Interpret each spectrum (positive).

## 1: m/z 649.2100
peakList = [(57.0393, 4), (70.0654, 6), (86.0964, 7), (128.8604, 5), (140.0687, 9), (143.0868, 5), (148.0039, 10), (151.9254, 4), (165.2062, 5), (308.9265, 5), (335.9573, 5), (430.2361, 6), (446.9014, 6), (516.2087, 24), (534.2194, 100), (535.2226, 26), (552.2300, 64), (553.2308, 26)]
Low-mass fragments fit 86.0964 C5H12N+, 70.0654 C4H8N+. No confident formula. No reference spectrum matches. Eluted at 2.9 min.

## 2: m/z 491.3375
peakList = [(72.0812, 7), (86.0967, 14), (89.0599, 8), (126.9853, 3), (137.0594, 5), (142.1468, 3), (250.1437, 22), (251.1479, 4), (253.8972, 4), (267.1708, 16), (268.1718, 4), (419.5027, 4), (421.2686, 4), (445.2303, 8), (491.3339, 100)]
Low-mass fragments fit 89.0599 C4H9O2+, 86.0967 C5H12N+, 72.0812 C4H10N+. Possible markers: 89.0599 (polyethylene glycol unit), 86.0967 (leucine or isoleucine immonium). No confident formula. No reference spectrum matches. Eluted at 2.9 min.

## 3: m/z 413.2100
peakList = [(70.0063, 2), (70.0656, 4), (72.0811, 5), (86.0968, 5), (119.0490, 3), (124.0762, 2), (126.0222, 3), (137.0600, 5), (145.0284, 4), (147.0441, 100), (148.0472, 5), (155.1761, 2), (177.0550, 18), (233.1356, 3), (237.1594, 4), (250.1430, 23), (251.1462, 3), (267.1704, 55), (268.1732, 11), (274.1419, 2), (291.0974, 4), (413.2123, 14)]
Low-mass fragments fit 86.0968 C5H12N+. Formula candidates: C20H33N2O5S+, score 0.23. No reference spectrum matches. Eluted at 2.9 min.

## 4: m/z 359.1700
peakList = [(71.0496, 6, "C4H7O+"), (79.0543, 5, "C6H7+"), (86.0964, 7), (93.0697, 8, "C7H9+"), (95.0858, 5, "C7H11+"), (97.0647, 8, "C6H9O+"), (105.0701, 5, "C8H9+"), (107.0855, 9, "C8H11+"), (111.0440, 6, "C6H7O2+"), (119.0854, 17, "C9H11+"), (121.1012, 5, "C9H13+"), (133.1012, 8, "C10H13+"), (137.0952, 7, "C9H13O+"), (143.0855, 5, "C11H11+"), (147.0803, 23, "C10H11O+"), (161.0961, 49, "C11H13O+"), (162.0996, 5), (163.0750, 7, "C10H11O2+"), (165.0915, 9, "C10H13O2+"), (179.1063, 27, "C11H15O2+"), (181.0862, 8, "C10H13O3+"), (187.8318, 5), (189.0909, 43, "C12H13O2+"), (207.1013, 44, "C12H15O3+"), (225.1129, 18, "C12H17O4+"), (241.1226, 6, "C16H17O2+"), (279.1224, 5, "C15H19O5+"), (287.1294, 7, "C17H19O4+"), (298.1789, 8), (305.1359, 7), (306.1465, 5), (323.1476, 5, "C17H23O6+"), (324.1590, 36, "C17H24O6+•"), (325.1628, 8), (342.1708, 100), (343.1726, 19)]
C17H27O8+; most likely C17H26O8 as [M+H]+. No structure assigned. Confidence 0.75. Eluted at 2.9 min.

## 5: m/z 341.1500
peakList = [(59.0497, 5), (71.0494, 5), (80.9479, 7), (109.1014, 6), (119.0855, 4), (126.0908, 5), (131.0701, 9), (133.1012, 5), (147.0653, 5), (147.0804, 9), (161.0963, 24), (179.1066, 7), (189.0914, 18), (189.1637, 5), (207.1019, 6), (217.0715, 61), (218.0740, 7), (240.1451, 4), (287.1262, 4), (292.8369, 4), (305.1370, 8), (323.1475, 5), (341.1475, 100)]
Low-mass fragments fit 133.1012 C10H13+, 119.0855 C9H11+, 109.1014 C8H13+, 59.0497 C3H7O+. No confident formula. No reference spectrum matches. Eluted at 3.0 min.

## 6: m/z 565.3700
peakList = [(72.9940, 7), (86.0968, 26, "C5H12N+"), (220.1648, 7, "C9H22N3O3+"), (401.9538, 7), (410.4823, 8), (565.3716, 100, "C28H49N6O6+ (precursor)")]
Best ion formula, uncertain: C28H49N6O6+. This ion alone may not settle the call. Confidence 0.67. Eluted at 3.0 min.

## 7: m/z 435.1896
peakList = [(91.9264, 5), (109.9603, 4), (135.0132, 5), (149.0236, 17, "C8H5O3+"), (149.0600, 6, "C9H9O2+"), (160.0013, 4), (259.2240, 4), (435.1881, 100, "C23H28N2NaO5+ (precursor)")]
Best ion formula, uncertain: C23H28N2NaO5+. Confidence 0.67. Eluted at 3.0 min.
Possible structures for C23H28N2O5 [M+Na]+ (probability): 9% CCOc1ccccc1C(=O)NC(C(=O)OCC(=O)Nc1ccc(C)cc1)C(C)C; 3% CCOc1ccccc1C(=O)NC(C(=O)N(C)Cc1ccc2c(c1)OCO2)C(C)C; 88% none of these

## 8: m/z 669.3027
peakList = [(70.0654, 4, "C4H8N+"), (72.0811, 3), (115.0870, 3), (145.0285, 29, "C9H5O2+"), (149.0594, 11, "C9H9O2+"), (167.0710, 3), (177.0547, 100, "C10H9O3+"), (178.0583, 10), (181.0861, 3), (191.0699, 3), (201.0547, 12, "C12H9O3+"), (209.0812, 30, "C11H13O4+"), (210.0867, 2), (265.1555, 12, "C14H21N2O3+"), (267.1699, 4, "C14H23N2O3+"), (355.1182, 2), (589.2984, 3), (590.1760, 2)]
Best ion formula, uncertain: C35H45N2O11+. Confidence 0.78. Eluted at 3.0 min.

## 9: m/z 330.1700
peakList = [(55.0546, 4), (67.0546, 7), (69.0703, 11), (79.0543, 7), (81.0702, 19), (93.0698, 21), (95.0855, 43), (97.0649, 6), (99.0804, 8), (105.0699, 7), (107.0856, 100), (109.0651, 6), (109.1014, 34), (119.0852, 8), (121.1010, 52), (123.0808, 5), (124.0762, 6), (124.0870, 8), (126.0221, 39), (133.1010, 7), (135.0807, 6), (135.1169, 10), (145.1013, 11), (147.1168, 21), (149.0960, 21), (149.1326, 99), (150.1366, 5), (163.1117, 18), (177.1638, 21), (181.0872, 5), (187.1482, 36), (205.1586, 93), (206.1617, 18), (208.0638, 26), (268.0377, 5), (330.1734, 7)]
Low-mass fragments fit 149.1326 C11H17+, 147.1168 C11H15+, 145.1013 C11H13+, 135.1169 C10H15+, 133.1010 C10H13+, 124.0762 C7H10NO+, 121.1010 C9H13+, 119.0852 C9H11+, 109.1014 C8H13+, 107.0856 C8H11+, 105.0699 C8H9+, 95.0855 C7H11+, 93.0698 C7H9+, 81.0702 C6H9+, 79.0543 C6H7+, 69.0703 C5H9+, 67.0546 C5H7+. No confident formula. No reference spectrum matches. Eluted at 3.0 min.

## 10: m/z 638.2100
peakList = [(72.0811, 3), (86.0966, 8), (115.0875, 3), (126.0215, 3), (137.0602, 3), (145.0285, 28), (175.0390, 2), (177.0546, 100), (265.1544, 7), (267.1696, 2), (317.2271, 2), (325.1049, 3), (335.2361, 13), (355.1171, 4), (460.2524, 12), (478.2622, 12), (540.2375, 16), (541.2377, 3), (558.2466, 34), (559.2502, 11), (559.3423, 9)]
Neutral losses: HPO3 to 558.2466. Low-mass fragments fit 86.0966 C5H12N+. No confident formula. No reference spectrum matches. Eluted at 3.0 min.

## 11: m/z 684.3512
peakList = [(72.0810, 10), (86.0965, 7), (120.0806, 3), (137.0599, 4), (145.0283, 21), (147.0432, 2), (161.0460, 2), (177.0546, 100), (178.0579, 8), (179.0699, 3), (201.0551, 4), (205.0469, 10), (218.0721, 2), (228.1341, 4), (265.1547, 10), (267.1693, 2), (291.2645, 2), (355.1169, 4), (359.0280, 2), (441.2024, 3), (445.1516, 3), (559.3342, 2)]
Low-mass fragments fit 86.0965 C5H12N+, 72.0810 C4H10N+. No confident formula. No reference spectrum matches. Eluted at 3.0 min.

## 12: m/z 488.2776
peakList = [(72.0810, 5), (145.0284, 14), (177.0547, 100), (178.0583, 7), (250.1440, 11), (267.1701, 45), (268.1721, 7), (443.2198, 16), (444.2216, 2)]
Neutral losses: C2H7N to 443.2198. Low-mass fragments fit 72.0810 C4H10N+. No confident formula. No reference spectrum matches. Eluted at 3.0 min.

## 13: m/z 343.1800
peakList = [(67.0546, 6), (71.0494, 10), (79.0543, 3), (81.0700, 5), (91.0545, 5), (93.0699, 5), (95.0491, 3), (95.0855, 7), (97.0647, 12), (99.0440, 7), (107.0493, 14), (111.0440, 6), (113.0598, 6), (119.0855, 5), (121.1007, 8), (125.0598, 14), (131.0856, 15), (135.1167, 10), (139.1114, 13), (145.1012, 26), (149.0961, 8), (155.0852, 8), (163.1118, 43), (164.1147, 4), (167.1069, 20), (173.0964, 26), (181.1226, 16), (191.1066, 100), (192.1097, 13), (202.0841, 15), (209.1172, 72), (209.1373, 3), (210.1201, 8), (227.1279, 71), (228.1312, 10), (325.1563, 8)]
Low-mass fragments fit 155.0852 C12H11+, 145.1012 C11H13+, 135.1167 C10H15+, 131.0856 C10H11+, 121.1007 C9H13+, 95.0855 C7H11+, 67.0546 C5H7+. Formula candidates: C15H27N4O3S+, score 0.14. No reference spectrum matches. Eluted at 3.0 min.

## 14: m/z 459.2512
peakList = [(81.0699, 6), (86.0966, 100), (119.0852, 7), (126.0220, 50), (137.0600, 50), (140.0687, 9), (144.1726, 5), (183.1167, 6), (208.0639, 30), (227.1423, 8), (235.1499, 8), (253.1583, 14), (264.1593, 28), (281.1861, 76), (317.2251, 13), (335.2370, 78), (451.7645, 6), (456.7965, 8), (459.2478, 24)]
Low-mass fragments fit 119.0852 C9H11+, 86.0966 C5H12N+, 81.0699 C6H9+. Possible markers: 86.0966 (leucine or isoleucine immonium). No confident formula. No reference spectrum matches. Eluted at 3.0 min.

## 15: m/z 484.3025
peakList = [(50.0401, 2), (55.0552, 2, "C4H7+"), (61.0340, 2), (70.0655, 4, "C4H8N+"), (71.9267, 2), (72.0813, 3, "C4H10N+"), (79.0542, 3, "C6H7+"), (81.0701, 4, "C6H9+"), (86.0964, 3, "C5H12N+"), (91.9261, 4), (95.0856, 3, "C7H11+"), (107.0851, 3, "C8H11+"), (110.0714, 47, "C5H8N3+"), (121.1015, 5, "C9H13+"), (125.0960, 5, "C8H13O+"), (128.0186, 3, "CH6NO6+"), (149.9537, 3), (156.0770, 49, "C6H10N3O2+"), (157.1013, 4, "C12H13+"), (157.1224, 3, "C9H17O2+"), (159.1174, 4, "C12H15+"), (163.1120, 4, "C11H15O+"), (187.1454, 3, "C9H19N2O2+"), (206.1168, 4, "C12H16NO2+"), (240.8426, 2), (275.1989, 3), (338.2573, 4), (421.8162, 3), (436.9191, 3), (438.2964, 5, "C23H40N3O5+"), (484.3023, 100, "C24H42N3O7+ (precursor)")]
Best ion formula, uncertain: C24H42N3O7+. Confidence 0.72. Eluted at 3.0 min.

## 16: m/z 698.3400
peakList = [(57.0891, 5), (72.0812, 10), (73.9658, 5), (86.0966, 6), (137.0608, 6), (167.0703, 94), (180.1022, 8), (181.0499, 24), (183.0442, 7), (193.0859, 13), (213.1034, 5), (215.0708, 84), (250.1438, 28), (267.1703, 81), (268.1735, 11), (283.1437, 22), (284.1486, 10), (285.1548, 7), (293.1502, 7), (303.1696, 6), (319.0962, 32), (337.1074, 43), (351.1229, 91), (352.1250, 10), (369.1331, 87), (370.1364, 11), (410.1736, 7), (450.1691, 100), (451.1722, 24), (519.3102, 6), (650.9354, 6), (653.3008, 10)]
Low-mass fragments fit 137.0608 C8H9O2+, 86.0966 C5H12N+, 72.0812 C4H10N+. No confident formula. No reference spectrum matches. Eluted at 3.2 min.

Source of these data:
Source: Mus musculus
Acquired on: Q Exactive
Study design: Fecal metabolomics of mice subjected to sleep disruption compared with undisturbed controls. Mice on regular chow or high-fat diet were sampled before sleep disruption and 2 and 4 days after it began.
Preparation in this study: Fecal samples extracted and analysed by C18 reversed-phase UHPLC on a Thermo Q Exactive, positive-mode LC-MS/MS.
Material: feces
Medium: high-fat diet
Treatment: sleep disruption
Method: C18 RP UHPLC, Q Exactive, positive mode
Strain: C57BL/6N
Time: day 4 of sleep disruption
Latitude and longitude as deposited: 42.06 N, 87.67 W
Dataset: ONR MouseStudy
Keywords: Sleep Disruption
